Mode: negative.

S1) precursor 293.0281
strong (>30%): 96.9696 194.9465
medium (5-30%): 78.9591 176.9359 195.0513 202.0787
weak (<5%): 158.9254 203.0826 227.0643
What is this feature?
Reads as inorganic or metal-containing ion. The spectrum may be mixed. Observed at 138 s. CE 40.

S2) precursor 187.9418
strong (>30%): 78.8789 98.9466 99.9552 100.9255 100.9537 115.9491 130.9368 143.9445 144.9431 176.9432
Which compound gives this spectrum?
Reads as inorganic or metal-containing ion. Observed at 139 s. CE 40.

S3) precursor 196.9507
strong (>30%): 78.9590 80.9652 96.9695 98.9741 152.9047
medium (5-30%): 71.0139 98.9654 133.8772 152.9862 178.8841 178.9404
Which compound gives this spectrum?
Reads as inorganic or metal-containing ion. The spectrum may be mixed. Observed at 137 s. CE 40.

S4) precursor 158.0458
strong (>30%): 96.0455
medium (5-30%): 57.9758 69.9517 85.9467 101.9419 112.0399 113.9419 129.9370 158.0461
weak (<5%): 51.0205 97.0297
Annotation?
Best ion formula, uncertain: C6H8NO4-. Observed at 133 s. CE 40.
Assigned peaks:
158.0461 C6H8NO4- precursor
112.0399 C5H6NO2- (CH2O2 lost)
97.0297 C5H5O2- (CH3NO2 lost)
96.0455 C5H6NO- (CH2O3 lost)

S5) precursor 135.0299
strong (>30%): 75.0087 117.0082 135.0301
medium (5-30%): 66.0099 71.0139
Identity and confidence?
Composition C4H7O5-; not identified further. The spectrum may be mixed. Observed at 137 s. CE 40.

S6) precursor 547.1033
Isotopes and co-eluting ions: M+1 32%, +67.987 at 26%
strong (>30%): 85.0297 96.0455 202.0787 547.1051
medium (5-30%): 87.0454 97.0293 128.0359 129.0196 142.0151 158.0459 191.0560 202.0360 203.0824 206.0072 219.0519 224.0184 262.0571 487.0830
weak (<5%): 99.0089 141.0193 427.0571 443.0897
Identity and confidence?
Losses from the precursor: C2H4O2 to 487.0830. Low-mass fragments fit 158.0459 C6H8NO4-, 142.0151 C5H4NO4-, 129.0196 C5H5O4-, 97.0293 C5H5O2-, 96.0455 C5H6NO-, 87.0454 C4H7O2-, 85.0297 C4H5O2-. Observed at 134 s. CE 40.

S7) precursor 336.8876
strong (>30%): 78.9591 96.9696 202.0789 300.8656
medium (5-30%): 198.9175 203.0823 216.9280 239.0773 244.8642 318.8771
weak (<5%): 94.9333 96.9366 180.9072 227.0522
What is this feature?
Reads as inorganic or metal-containing ion. Observed at 136 s. CE 40.

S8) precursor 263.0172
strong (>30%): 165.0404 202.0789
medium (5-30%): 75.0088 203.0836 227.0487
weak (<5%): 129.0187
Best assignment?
Losses from the precursor: H3PO4 to 165.0404. Low-mass fragments fit 75.0088 C2H3O3-. Observed at 137 s. CE 40.

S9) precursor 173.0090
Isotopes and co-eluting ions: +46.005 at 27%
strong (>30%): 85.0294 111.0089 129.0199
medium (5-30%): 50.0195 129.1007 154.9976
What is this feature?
Likely Aconitic acid, O=C(O)C=C(CC(=O)O)C(=O)O (C6H6O6, [M-H]-). Observed at 139 s. CE 40.
Possible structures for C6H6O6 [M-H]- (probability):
Aconitic acid, O=C(O)C=C(CC(=O)O)C(=O)O: 87%
not listed: 13%
Assigned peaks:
129.0199 C5H5O4- (CO2 lost)
111.0089 C5H3O3- (CH2O3 lost)
85.0294 C4H5O2- (C2O4 lost)

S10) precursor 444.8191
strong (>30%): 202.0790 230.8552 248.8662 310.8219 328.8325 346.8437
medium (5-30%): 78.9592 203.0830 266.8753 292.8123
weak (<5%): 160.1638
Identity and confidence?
Reads as inorganic or metal-containing ion. Observed at 138 s. CE 40.

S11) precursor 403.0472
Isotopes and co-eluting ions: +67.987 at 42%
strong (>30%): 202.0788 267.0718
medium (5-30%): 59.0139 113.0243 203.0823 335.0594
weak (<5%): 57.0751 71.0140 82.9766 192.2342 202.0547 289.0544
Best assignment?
Low-mass fragments fit 113.0243 C5H5O3-, 59.0139 C2H3O2-. Observed at 135 s. CE 40.

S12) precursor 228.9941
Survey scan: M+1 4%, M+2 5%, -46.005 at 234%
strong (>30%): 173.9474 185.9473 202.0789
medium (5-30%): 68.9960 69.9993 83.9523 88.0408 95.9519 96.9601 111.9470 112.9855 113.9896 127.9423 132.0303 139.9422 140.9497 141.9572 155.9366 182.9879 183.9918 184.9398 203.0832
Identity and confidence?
Reads as inorganic or metal-containing ion. Observed at 136 s. CE 40.

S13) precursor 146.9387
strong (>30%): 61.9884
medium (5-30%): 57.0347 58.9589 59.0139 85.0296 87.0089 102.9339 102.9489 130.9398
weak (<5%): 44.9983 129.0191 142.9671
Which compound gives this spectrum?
Not annotated. The spectrum may be mixed. Observed at 135 s. CE 40.

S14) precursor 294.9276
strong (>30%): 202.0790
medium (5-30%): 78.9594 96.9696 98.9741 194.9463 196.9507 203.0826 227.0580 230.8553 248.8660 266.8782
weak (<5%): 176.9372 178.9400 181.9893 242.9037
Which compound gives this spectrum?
Reads as inorganic or metal-containing ion. Observed at 138 s. CE 40.

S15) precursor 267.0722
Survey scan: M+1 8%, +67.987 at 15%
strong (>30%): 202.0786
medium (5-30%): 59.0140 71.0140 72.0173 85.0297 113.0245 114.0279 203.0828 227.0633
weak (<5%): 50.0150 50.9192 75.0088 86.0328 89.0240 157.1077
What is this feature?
Best ion formula, uncertain: C9H15O9-. Much of the strong signal is not assigned to this ion. Observed at 135 s. CE 40.

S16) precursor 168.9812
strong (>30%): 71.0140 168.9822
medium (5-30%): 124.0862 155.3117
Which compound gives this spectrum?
Likely 3-sulfolactic acid, O=C(O)C(O)CS(=O)(=O)O (C3H6O6S, [M-H]-). A better scan would help confirm this. Observed at 134 s. CE 40.
Possible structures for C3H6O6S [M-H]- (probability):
3-sulfolactic acid, O=C(O)C(O)CS(=O)(=O)O: 72%
not listed: 28%
Assigned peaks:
168.9822 C3H5O6S- precursor
71.0140 C3H3O2- (H2O4S lost)

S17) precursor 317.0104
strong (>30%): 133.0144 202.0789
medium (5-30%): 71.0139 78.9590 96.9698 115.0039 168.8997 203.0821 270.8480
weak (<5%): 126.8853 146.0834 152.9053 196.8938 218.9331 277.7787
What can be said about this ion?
Low-mass fragments fit 115.0039 C4H3O4-, 71.0139 C3H3O2-. Observed at 138 s. CE 40.

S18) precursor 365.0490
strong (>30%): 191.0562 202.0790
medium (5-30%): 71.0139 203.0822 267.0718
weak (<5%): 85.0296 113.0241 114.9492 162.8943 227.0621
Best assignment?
Losses from the precursor: H3PO4 to 267.0718. Low-mass fragments fit 71.0139 C3H3O2-. Observed at 135 s. CE 40.

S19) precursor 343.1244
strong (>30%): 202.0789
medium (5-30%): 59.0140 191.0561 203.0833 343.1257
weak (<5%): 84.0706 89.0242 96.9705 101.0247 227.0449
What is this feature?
Likely formula C11H22O9 ([M+HCOO]-, ion C12H23O11-). Much of the strong signal is not assigned to this ion. Observed at 135 s. CE 40.

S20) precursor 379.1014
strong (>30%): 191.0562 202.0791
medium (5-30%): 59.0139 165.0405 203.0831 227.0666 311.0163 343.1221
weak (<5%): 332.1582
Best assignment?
Best ion formula, uncertain: C12H24ClO11-. Another ion of the same compound would help confirm this. Much of the strong signal is not assigned to this ion. Observed at 135 s. CE 40.

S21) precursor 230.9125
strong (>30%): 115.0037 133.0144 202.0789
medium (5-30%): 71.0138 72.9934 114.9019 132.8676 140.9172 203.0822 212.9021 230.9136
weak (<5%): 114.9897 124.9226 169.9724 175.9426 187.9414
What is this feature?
Unassigned. The spectrum may be mixed. Observed at 139 s. CE 40.

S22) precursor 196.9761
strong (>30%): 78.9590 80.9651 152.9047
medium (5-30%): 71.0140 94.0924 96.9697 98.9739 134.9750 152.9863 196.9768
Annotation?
Tentatively Sulfosuccinic acid, O=C(O)CC(C(=O)O)S(=O)(=O)O (C4H6O7S, [M-H]-). Much of the strong signal is not assigned to this ion. The spectrum may be mixed. Observed at 139 s. CE 40.

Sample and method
MS platform: Thermo Orbitrap Exploris 240
Run type: pooled QC
Sample metadata: material: Plant; chromatography: HILIC; Acquity BEH (50 mm length × 2.1 mm i.d. 1.7 µm particle size); tissue factor: Pooled Sample; treatment factor: No Treatment
Study: Untargeted analysis of Gastrolobium bilobum
